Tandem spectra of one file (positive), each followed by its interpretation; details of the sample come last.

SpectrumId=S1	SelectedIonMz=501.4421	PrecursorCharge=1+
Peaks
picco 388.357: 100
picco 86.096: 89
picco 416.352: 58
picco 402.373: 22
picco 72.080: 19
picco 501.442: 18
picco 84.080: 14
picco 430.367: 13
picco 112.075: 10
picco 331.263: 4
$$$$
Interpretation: C32H57N2O2+; most likely C32H56N2O2 as [M+H]+. No structure assigned. Observed at 16.4 min.
Peak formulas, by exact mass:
- 501.442 precursor
- 430.367 C28H48NO2+ loss of C4H9N
- 416.352 C27H46NO2+ loss of C5H11N
- 402.373 C27H48NO+ loss of C5H9NO
- 388.357 C26H46NO+
- 331.263 C22H35O2+
- 112.075 C6H10NO+
- 86.096 C5H12N+
- 84.080 C5H10N+
- 72.080 C4H10N+

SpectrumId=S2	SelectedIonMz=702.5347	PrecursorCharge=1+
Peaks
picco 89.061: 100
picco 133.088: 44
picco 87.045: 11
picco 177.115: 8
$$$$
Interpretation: Ion formula probably C35H76NO12+. Observed at 16.4 min.

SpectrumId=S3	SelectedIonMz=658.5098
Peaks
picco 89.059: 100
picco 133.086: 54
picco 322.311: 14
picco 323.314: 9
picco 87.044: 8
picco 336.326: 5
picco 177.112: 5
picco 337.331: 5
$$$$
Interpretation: C33H72NO11+; most likely C33H68O11 as [M+NH4]+. No structure assigned. Likely class: Organooxygen compounds. Observed at 16.4 min.
Peak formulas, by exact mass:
- 336.326 C22H42NO+
- 177.112 C8H17O4+
- 133.086 C6H13O3+
- 89.059 C4H9O2+
- 87.044 C4H7O2+
Ranked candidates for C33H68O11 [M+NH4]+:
- C13-Alcohol-10-ethoxylate, CCCCCCCCCCCCCOCCOCCOCCOCCOCCOCCOCCOCCOCCOCCO, p=23%
- CCCCCCCCCCCC(C)OCCOCCOCCOCCOCCOCCOCCOCCOCCOCCO, p=20%
- CC(C)CCCCCCCCCCOCCOCCOCCOCCOCCOCCOCCOCCOCCOCCO, p=5%
- not listed, p=52%

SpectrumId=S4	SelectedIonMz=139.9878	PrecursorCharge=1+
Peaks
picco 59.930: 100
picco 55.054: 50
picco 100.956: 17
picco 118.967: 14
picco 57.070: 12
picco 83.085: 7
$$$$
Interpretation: Likely inorganic or metal-containing ion. A better scan would help confirm this. Observed at 16.4 min.

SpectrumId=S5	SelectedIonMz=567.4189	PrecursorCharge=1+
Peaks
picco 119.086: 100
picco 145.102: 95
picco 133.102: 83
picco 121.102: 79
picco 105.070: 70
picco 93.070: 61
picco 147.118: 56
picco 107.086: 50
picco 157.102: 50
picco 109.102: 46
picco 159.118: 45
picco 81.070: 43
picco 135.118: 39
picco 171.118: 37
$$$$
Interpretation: Ion formula probably C40H55O2+. The call may need more than this one scan. Observed at 16.5 min.
Peak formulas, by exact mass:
- 135.118 C10H15+
- 133.102 C10H13+
- 121.102 C9H13+
- 119.086 C9H11+
- 109.102 C8H13+
- 107.086 C8H11+
- 105.070 C8H9+
- 93.070 C7H9+
- 81.070 C6H9+

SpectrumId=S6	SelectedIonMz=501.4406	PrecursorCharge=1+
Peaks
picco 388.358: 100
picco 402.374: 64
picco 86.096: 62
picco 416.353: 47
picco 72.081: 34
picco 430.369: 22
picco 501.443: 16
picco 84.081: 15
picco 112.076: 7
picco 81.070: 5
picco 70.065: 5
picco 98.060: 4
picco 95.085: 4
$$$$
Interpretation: C32H57N2O2+; most likely C32H56N2O2 as [M+H]+. No structure assigned. Observed at 16.5 min.

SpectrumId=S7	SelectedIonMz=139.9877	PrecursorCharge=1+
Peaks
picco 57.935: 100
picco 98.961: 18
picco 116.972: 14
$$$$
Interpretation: Likely inorganic or metal-containing ion. Observed at 16.5 min.

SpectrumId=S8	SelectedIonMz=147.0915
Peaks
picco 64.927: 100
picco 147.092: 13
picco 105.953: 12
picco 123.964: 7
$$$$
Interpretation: Ion formula probably C9H11N2+. The call may need more than this one scan. Some main peaks are unassigned, so the spectrum may be mixed. Observed at 16.5 min.

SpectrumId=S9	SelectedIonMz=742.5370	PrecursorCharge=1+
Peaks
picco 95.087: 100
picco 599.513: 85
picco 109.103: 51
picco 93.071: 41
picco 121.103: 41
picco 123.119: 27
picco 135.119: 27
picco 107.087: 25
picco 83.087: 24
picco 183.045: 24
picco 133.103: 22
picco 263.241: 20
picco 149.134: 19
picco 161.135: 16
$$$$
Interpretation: Ion formula C41H77NO8P+; adduct and structure open. Observed at 16.5 min.

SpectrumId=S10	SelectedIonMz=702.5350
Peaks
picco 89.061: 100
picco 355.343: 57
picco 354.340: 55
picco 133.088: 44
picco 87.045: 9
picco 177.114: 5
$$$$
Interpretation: Ion formula probably C35H76NO12+. Observed at 16.5 min.

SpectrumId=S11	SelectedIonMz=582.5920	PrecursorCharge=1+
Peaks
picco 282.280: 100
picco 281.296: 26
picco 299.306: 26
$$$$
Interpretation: Ion formula probably C36H76N3O2+. Observed at 16.5 min.
Peak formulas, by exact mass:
- 282.280 C18H36NO+
Ranked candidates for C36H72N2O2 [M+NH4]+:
- N-[2-(hexadecanoylamino)ethyl]octadecanamide, CCCCCCCCCCCCCCCCCC(=O)NCCNC(=O)CCCCCCCCCCCCCCC, p=43%
- not listed, p=57%

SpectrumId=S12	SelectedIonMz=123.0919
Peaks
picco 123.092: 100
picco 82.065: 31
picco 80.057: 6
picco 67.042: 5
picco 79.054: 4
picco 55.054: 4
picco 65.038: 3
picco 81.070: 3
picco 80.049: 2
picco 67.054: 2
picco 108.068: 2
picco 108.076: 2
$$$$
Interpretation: Formula candidates: C7H11N2+, score 0.86. The first would be C7H10N2 as [M+H]+. Under C7H11N2+: fragments: 82.065 C5H8N+, 81.070 C6H9+, 80.049 C5H6N+, 79.054 C6H7+, 67.054 C5H7+, 65.038 C5H5+, 55.054 C4H7+. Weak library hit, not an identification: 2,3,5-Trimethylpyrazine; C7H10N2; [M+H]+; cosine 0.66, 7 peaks. Observed at 16.6 min.

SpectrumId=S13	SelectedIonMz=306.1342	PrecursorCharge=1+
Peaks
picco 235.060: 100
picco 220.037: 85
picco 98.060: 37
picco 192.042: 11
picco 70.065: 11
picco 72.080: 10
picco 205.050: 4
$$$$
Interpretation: Tentatively COc1c(C=CC(=O)N2CCCC2)cc2c(c1OC)OCO2 or a related isomer (C16H19NO5, [M+H]+). Observed at 16.6 min.
Peak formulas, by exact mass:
- 235.060 C12H11O5+ loss of C4H9N
- 220.037 C11H8O5+•
- 205.050 C11H9O4+
- 192.042 C10H8O4+•
- 98.060 C5H8NO+
- 72.080 C4H10N+
- 70.065 C4H8N+
Ranked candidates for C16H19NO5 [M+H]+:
- COc1c(C=CC(=O)N2CCCC2)cc2c(c1OC)OCO2, p=29%
- COc1cc(C=CC(=O)N2CCCC2)c(OC)c2c1OCO2, p=29%
- not listed, p=42%

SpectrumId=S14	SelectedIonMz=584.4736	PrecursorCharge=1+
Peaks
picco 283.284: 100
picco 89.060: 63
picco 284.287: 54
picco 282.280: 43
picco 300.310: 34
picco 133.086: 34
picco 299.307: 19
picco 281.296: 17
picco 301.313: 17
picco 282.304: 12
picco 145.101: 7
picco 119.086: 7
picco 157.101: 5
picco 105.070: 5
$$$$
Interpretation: Ion formula C30H66NO9+; adduct and structure open. A better scan would help confirm this. Some main peaks are unassigned, so the spectrum may be mixed. Observed at 16.6 min.

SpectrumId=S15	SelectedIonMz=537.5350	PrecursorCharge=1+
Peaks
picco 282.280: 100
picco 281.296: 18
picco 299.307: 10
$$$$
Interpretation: Ion formula C34H69N2O2+; adduct and structure open. Observed at 16.6 min.

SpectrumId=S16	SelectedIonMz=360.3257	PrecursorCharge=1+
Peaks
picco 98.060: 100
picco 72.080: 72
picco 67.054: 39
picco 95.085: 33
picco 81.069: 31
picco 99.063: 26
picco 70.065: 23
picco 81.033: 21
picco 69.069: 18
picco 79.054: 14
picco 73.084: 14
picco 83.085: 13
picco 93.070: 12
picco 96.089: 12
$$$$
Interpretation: Tentatively the lipid FA 20:3 amide of pyrrolidine (C24H41NO, [M+H]+). Observed at 16.6 min.
Peak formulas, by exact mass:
- 98.060 C5H8NO+
- 95.085 C7H11+
- 93.070 C7H9+
- 83.085 C6H11+
- 81.069 C6H9+
- 81.033 C5H5O+
- 79.054 C6H7+
- 72.080 C4H10N+
- 70.065 C4H8N+
- 69.069 C5H9+
- 67.054 C5H7+

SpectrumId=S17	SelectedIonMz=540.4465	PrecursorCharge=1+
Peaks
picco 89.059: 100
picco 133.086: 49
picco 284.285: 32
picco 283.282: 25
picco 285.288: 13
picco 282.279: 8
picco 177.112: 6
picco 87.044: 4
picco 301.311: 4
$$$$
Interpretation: C28H62NO8+; most likely C28H58O8 as [M+NH4]+. No structure assigned. A better scan would help confirm this. Observed at 16.6 min.
Peak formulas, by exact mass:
- 282.279 C18H36NO+
- 87.044 C4H7O2+
Ranked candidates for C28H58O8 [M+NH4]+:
- CCCCCCCCCCCCCCOCCOCCOCCOCCOCCOCCOCCO, p=48%
- not listed, p=52%

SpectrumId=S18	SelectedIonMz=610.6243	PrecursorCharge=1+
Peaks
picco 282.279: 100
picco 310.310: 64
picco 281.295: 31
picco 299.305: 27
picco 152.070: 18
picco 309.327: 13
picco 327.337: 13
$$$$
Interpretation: Ion formula probably C38H80N3O2+. This ion alone may not settle the call. Observed at 16.6 min.
Peak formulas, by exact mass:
- 327.337 C20H43N2O+
- 310.310 C20H40NO+
- 309.327 C20H41N2+
- 299.305 C18H39N2O+
- 282.279 C18H36NO+
- 281.295 C18H37N2+

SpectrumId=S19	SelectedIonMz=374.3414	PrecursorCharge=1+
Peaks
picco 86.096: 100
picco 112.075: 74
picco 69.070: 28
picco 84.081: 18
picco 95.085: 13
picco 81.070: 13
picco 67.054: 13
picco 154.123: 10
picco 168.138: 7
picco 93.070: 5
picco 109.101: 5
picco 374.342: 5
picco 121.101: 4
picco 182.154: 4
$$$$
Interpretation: C25H44NO+; most likely C25H43NO as [M+H]+. No structure assigned. Likely class: Piperidines. Observed at 16.6 min.
Peak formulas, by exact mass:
- 374.342 precursor
- 182.154 C11H20NO+
- 168.138 C10H18NO+
- 154.123 C9H16NO+
- 121.101 C9H13+
- 112.075 C6H10NO+
- 109.101 C8H13+
- 95.085 C7H11+
- 93.070 C7H9+
- 86.096 C5H12N+
- 84.081 C5H10N+
- 81.070 C6H9+
- 69.070 C5H9+
- 67.054 C5H7+

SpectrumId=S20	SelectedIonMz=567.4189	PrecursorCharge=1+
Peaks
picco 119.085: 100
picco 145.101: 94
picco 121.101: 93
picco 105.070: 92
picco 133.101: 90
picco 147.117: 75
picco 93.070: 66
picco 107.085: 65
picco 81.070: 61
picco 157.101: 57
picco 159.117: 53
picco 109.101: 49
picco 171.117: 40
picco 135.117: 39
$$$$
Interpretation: C40H55O2+; most likely C40H54O2 as [M+H]+. No structure assigned. Observed at 16.6 min.
Peak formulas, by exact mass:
- 171.117 C13H15+
- 159.117 C12H15+
- 157.101 C12H13+
- 147.117 C11H15+
- 145.101 C11H13+
- 135.117 C10H15+
- 133.101 C10H13+
- 121.101 C9H13+
- 119.085 C9H11+
- 109.101 C8H13+
- 107.085 C8H11+
- 105.070 C8H9+
- 93.070 C7H9+
- 81.070 C6H9+
Ranked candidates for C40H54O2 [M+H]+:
- Diatoxanthin, CC(C#CC1=C(C)CC(O)CC1(C)C)=CC=CC(C)=CC=CC=C(C)C=CC=C(C)C=CC1=C(C)CC(O)CC1(C)C, p=11%
- not listed, p=89%

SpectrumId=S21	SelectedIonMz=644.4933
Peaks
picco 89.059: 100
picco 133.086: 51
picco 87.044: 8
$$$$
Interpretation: C32H70NO11+; most likely C32H66O11 as [M+NH4]+. No structure assigned. Likely class: Organooxygen compounds. Observed at 16.6 min.
Peak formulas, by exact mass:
- 133.086 C6H13O3+
- 89.059 C4H9O2+
- 87.044 C4H7O2+
Ranked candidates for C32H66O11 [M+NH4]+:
- CCCCCCCCCCCCOCCOCCOCCOCCOCCOCCOCCOCCOCCOCCO, p=24%
- CC(C)CC(C)CC(CC(C)C)OCCOCCOCCOCCOCCOCCOCCOCCOCCOCCO, p=6%
- CCCCCCCCCCC(C)OCCOCCOCCOCCOCCOCCOCCOCCOCCOCCO (in silico), p=4%
- not listed, p=66%

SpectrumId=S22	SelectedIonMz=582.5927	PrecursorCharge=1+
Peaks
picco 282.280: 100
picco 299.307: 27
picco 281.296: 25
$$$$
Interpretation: Ion formula probably C36H76N3O2+. Observed at 16.6 min.

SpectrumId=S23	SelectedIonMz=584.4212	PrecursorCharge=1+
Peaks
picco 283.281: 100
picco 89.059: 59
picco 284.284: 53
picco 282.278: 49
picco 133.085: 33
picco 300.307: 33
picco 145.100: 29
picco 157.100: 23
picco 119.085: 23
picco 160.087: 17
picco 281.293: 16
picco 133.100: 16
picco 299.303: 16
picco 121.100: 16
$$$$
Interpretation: Fragments with one fitting formula: 89.059 C4H9O2+. Observed at 16.6 min.

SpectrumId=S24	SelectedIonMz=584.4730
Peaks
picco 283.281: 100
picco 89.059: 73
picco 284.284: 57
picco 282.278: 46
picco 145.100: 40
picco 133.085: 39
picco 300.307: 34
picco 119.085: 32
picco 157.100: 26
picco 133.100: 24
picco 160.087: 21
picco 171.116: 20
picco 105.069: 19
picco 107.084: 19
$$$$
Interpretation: Ion formula C30H66NO9+; adduct and structure open. Likely class: Organooxygen compounds. A better scan would help confirm this. Observed at 16.6 min.
Peak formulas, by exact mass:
- 282.278 C18H36NO+
- 171.116 C13H15+
- 160.087 C11H12O+•
- 145.100 C11H13+
- 133.100 C10H13+
- 133.085 C6H13O3+
- 119.085 C9H11+
- 107.084 C8H11+
- 105.069 C8H9+
- 89.059 C4H9O2+

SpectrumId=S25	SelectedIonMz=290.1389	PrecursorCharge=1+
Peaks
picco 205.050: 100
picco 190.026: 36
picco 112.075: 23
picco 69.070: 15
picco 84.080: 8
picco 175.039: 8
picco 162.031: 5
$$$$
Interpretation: Tentatively COc1cc2c(cc1C=CC(=O)N1CCCCC1)OCO2 or a related isomer (C16H19NO4, [M+H]+). Observed at 16.7 min.
Peak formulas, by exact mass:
- 205.050 C11H9O4+ loss of C5H11N
- 190.026 C10H6O4+•
- 175.039 C10H7O3+
- 112.075 C6H10NO+
- 84.080 C5H10N+
- 69.070 C5H9+
Ranked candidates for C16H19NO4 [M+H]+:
- COc1cc2c(cc1C=CC(=O)N1CCCCC1)OCO2, p=40%
- COc1cc(C=CC(=O)N2CCCCC2)cc2c1OCO2, p=4%
- not listed, p=56%

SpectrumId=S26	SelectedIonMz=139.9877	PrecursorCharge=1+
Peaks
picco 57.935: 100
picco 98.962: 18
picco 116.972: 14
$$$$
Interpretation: Likely inorganic or metal-containing ion. Observed at 16.7 min.

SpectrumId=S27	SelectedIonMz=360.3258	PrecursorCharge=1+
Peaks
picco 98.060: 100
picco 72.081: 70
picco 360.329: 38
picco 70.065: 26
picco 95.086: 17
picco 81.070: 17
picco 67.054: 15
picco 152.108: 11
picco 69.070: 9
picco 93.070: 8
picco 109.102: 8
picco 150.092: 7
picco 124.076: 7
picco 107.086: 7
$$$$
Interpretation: Tentatively the lipid FA 20:3 amide of pyrrolidine (C24H41NO, [M+H]+). Observed at 16.7 min.
Peak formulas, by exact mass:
- 360.329 precursor
- 124.076 C7H10NO+
- 109.102 C8H13+
- 107.086 C8H11+
- 98.060 C5H8NO+
- 95.086 C7H11+
- 93.070 C7H9+
- 81.070 C6H9+
- 72.081 C4H10N+
- 70.065 C4H8N+
- 69.070 C5H9+
- 67.054 C5H7+

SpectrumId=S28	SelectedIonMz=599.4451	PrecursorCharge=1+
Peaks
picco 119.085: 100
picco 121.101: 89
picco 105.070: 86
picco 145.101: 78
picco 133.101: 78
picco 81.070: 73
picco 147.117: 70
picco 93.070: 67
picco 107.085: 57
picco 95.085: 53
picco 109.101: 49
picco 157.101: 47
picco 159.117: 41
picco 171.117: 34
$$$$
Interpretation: Formula candidates: C41H59O3+, score 0.80; C34H64O6P+, score 0.10; C33H63N2O5S+, score 0.09. The first would be C41H58O3 as [M+H]+. Under C41H59O3+: peaks explained: 171.117 C13H15+, 159.117 C12H15+, 157.101 C12H13+, 147.117 C11H15+, 145.101 C11H13+, 133.101 C10H13+, 121.101 C9H13+, 119.085 C9H11+, 109.101 C8H13+, 107.085 C8H11+, 105.070 C8H9+, 95.085 C7H11+, 93.070 C7H9+, 81.070 C6H9+. Observed at 16.7 min.

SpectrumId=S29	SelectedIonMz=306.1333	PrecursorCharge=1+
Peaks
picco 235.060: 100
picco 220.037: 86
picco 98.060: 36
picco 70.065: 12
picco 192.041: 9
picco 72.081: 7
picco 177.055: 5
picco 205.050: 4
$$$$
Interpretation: Tentatively COc1c(C=CC(=O)N2CCCC2)cc2c(c1OC)OCO2 or a related isomer (C16H19NO5, [M+H]+). Observed at 16.7 min.
Peak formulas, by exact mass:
- 235.060 C12H11O5+ loss of C4H9N
- 220.037 C11H8O5+•
- 205.050 C11H9O4+
- 177.055 C10H9O3+
- 98.060 C5H8NO+
- 72.081 C4H10N+
- 70.065 C4H8N+
Ranked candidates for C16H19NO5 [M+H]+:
- COc1c(C=CC(=O)N2CCCC2)cc2c(c1OC)OCO2, p=29%
- COc1cc(C=CC(=O)N2CCCC2)c(OC)c2c1OCO2, p=29%
- not listed, p=42%

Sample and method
Species: Piper
Instrument: Orbitrap ID-X
Preparation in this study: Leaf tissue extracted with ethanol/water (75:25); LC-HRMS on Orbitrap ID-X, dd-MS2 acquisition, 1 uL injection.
Extract: ethanol/water 75:25
Material: leaf
Method: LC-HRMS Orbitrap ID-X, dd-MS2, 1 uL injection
Data set: Piper Plants LC-HRMS Screening
